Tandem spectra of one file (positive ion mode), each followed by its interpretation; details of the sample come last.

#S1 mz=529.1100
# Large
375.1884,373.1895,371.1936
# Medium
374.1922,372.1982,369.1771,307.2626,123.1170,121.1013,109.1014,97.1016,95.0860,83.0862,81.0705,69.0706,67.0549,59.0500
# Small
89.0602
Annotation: Low-mass fragments fit 123.1170 C9H15+, 121.1013 C9H13+, 109.1014 C8H13+, 97.1016 C7H13+, 95.0860 C7H11+, 89.0602 C4H9O2+, 83.0862 C6H11+, 81.0705 C6H9+, 69.0706 C5H9+, 67.0549 C5H7+. RT = 2217 s

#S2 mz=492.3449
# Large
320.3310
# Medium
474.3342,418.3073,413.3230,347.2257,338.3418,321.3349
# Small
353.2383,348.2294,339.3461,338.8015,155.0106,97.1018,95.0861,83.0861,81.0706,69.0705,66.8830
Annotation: Likely the lipid LPE O-20:2 (C25H50NO6P, [M+H]+). Estimated probability 0.83. RT = 2220 s.
Assigned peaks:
  69.0705 C5H9+
  81.0706 C6H9+
  83.0861 C6H11+
  95.0861 C7H11+
  97.1018 C7H13+
  155.0106 C3H8O5P+
  320.3310 C22H42N+
  338.3418 C22H44NO+
  474.3342 C25H49NO5P+ loss of H2O

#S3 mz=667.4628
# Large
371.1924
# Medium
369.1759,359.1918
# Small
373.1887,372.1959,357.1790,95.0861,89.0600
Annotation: Low-mass fragments fit 95.0861 C7H11+, 89.0600 C4H9O2+. RT = 2224 s

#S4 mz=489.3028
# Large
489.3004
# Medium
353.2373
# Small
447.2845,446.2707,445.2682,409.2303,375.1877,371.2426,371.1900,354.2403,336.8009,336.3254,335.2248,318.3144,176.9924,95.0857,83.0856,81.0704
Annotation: Low-mass fragments fit 95.0857 C7H11+, 83.0856 C6H11+, 81.0704 C6H9+. RT = 2226 s

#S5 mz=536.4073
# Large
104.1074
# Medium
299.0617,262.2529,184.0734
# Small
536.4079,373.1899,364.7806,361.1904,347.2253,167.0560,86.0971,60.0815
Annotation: Likely the lipid LPC O-20:1 (C28H58NO6P, [M+H]+). Estimated probability 0.89. RT = 2231 s.
Assigned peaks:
  60.0815 C3H10N+
  86.0971 C5H12N+
  104.1074 C5H14NO+
  184.0734 C5H15NO4P+
  262.2529 C18H32N+
  536.4079 precursor

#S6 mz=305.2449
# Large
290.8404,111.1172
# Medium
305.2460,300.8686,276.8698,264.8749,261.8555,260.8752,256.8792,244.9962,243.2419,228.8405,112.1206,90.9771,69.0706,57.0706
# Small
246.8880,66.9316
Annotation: Low-mass fragments fit 111.1172 C8H15+, 69.0706 C5H9+, 57.0706 C4H9+. RT = 2233 s

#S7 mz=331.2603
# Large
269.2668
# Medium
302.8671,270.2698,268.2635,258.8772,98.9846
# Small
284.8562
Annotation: Tentative composition C20H36NaO2+. Another ion of the same compound would help confirm this. Much of the strong signal is not assigned to this ion. RT = 2235 s

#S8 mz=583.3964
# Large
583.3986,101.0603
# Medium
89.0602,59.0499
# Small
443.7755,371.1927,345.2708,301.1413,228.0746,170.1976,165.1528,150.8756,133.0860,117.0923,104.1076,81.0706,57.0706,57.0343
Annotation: Low-mass fragments fit 133.0860 C6H13O3+, 101.0603 C5H9O2+, 89.0602 C4H9O2+, 57.0706 C4H9+. Possible markers: 89.0602 (polyethylene glycol unit). RT = 2235 s

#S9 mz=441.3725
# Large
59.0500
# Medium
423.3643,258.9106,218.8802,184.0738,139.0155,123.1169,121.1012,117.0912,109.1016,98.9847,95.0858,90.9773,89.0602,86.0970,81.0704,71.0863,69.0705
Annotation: Mass differences fit H2O to 423.3643. Low-mass fragments fit 123.1169 C9H15+, 121.1012 C9H13+, 117.0912 C6H13O2+, 109.1016 C8H13+, 95.0858 C7H11+, 89.0602 C4H9O2+, 86.0970 C5H12N+, 81.0704 C6H9+, 71.0863 C5H11+, 69.0705 C5H9+. Possible markers: 89.0602 (polyethylene glycol unit). RT = 2240 s

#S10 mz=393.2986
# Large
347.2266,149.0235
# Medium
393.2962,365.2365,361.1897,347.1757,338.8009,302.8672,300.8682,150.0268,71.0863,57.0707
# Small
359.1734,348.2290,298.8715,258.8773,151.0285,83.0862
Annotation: Low-mass fragments fit 83.0862 C6H11+, 71.0863 C5H11+. RT = 2242 s

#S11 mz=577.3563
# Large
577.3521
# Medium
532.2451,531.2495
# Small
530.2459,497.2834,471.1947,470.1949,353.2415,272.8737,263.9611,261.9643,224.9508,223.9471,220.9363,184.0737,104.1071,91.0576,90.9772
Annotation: Low-mass fragments fit 104.1071 C5H14NO+. Possible markers: 104.1071 (choline). RT = 2247 s

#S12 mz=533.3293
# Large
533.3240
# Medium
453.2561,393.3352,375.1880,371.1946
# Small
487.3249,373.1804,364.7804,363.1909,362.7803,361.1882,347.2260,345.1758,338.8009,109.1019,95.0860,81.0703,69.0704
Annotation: Mass differences fit CH2O2 to 487.3249. Low-mass fragments fit 109.1019 C8H13+, 95.0860 C7H11+, 81.0703 C6H9+, 69.0704 C5H9+. RT = 2249 s

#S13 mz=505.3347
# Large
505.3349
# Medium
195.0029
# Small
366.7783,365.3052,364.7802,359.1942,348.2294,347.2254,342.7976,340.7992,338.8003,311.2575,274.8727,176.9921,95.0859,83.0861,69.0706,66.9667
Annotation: Tentative composition C24H50NaO9+. Another ion of the same compound would help confirm this. RT = 2249 s

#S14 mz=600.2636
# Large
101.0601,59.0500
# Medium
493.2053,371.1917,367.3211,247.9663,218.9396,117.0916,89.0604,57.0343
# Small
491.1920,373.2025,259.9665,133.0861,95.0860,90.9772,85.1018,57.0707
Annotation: Low-mass fragments fit 117.0916 C6H13O2+, 101.0601 C5H9O2+, 95.0860 C7H11+, 89.0604 C4H9O2+. Possible markers: 89.0604 (polyethylene glycol unit). RT = 2250 s

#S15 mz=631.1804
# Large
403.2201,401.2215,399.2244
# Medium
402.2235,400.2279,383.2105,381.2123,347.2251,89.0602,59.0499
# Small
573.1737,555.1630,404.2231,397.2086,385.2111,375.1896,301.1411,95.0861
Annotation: Low-mass fragments fit 95.0861 C7H11+, 89.0602 C4H9O2+. RT = 2262 s

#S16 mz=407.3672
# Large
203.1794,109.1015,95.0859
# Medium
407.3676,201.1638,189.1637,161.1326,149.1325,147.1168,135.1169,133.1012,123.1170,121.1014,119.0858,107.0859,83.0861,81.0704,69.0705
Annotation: Composition C30H47+; not identified further. This scan alone may not settle the call. Estimated probability 0.94. RT = 2267 s.
Assigned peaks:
  69.0705 C5H9+
  81.0704 C6H9+
  83.0861 C6H11+
  95.0859 C7H11+
  107.0859 C8H11+
  109.1015 C8H13+
  119.0858 C9H11+
  121.1014 C9H13+
  123.1170 C9H15+
  133.1012 C10H13+
  135.1169 C10H15+
  147.1168 C11H15+
  149.1325 C11H17+
  161.1326 C12H17+
  189.1637 C14H21+
  201.1638 C15H21+
  203.1794 C15H23+
  407.3676 precursor

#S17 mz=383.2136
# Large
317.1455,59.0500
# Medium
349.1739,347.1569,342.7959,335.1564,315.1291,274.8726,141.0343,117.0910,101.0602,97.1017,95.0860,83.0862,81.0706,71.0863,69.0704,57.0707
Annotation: Low-mass fragments fit 117.0910 C6H13O2+, 101.0602 C5H9O2+, 97.1017 C7H13+, 95.0860 C7H11+, 83.0862 C6H11+, 81.0706 C6H9+, 71.0863 C5H11+, 69.0704 C5H9+. RT = 2268 s

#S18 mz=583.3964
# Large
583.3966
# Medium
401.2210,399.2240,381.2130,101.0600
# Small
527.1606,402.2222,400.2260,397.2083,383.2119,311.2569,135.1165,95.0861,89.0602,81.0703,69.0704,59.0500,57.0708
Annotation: Low-mass fragments fit 101.0600 C5H9O2+, 95.0861 C7H11+, 89.0602 C4H9O2+, 81.0703 C6H9+, 69.0704 C5H9+. Possible markers: 89.0602 (polyethylene glycol unit). RT = 2269 s

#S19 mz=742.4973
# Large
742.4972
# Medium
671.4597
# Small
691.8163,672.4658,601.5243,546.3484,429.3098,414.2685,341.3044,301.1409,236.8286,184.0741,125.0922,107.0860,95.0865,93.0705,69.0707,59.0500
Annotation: Low-mass fragments fit 107.0860 C8H11+, 93.0705 C7H9+. RT = 2276 s

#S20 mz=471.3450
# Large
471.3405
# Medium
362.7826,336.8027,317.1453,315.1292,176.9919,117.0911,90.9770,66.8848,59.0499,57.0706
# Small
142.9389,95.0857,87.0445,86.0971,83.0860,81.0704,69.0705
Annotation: Low-mass fragments fit 117.0911 C6H13O2+, 95.0857 C7H11+, 87.0445 C4H7O2+, 86.0971 C5H12N+, 83.0860 C6H11+, 81.0704 C6H9+, 69.0705 C5H9+, 59.0499 C3H7O+, 57.0706 C4H9+. RT = 2280 s

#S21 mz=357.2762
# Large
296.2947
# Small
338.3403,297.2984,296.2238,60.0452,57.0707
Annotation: Composition C22H38NaO2+; not identified further. Another ion of the same compound would help confirm this. RT = 2281 s

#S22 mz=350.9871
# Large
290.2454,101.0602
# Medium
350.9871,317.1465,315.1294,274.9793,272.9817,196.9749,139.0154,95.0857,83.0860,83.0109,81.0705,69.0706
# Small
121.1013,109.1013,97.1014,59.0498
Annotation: Low-mass fragments fit 121.1013 C9H13+, 109.1013 C8H13+, 101.0602 C5H9O2+, 97.1014 C7H13+, 95.0857 C7H11+, 83.0860 C6H11+, 81.0705 C6H9+, 69.0706 C5H9+, 59.0498 C3H7O+. RT = 2283 s

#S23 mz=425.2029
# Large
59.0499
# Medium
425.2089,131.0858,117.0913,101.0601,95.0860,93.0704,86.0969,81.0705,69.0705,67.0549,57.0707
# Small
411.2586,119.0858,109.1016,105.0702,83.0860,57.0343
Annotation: Low-mass fragments fit 131.0858 C10H11+, 119.0858 C9H11+, 117.0913 C6H13O2+, 109.1016 C8H13+, 105.0702 C8H9+, 101.0601 C5H9O2+, 95.0860 C7H11+, 93.0704 C7H9+, 86.0969 C5H12N+, 83.0860 C6H11+, 81.0705 C6H9+, 69.0705 C5H9+, 67.0549 C5H7+. RT = 2293 s

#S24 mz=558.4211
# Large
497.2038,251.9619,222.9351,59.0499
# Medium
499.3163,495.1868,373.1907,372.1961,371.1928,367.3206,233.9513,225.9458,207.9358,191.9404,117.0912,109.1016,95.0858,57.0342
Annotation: Composition C27H60NO10+; not identified further. This scan alone may not settle the call. Much of the strong signal is not assigned to this ion. RT = 2297 s

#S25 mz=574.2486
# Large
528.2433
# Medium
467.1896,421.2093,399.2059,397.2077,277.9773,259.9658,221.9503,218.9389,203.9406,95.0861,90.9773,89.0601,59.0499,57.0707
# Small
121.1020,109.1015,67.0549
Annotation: Low-mass fragments fit 121.1020 C9H13+, 109.1015 C8H13+, 95.0861 C7H11+, 89.0601 C4H9O2+, 67.0549 C5H7+, 59.0499 C3H7O+. Possible markers: 89.0601 (polyethylene glycol unit). RT = 2300 s

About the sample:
Sample origin: Bathymodiolus azoricus
Instrument: Q Exactive
Preparation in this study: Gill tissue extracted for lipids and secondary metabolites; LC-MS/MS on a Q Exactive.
Sample: material: gill tissue
Title: Bathymodiolus comp
Accession: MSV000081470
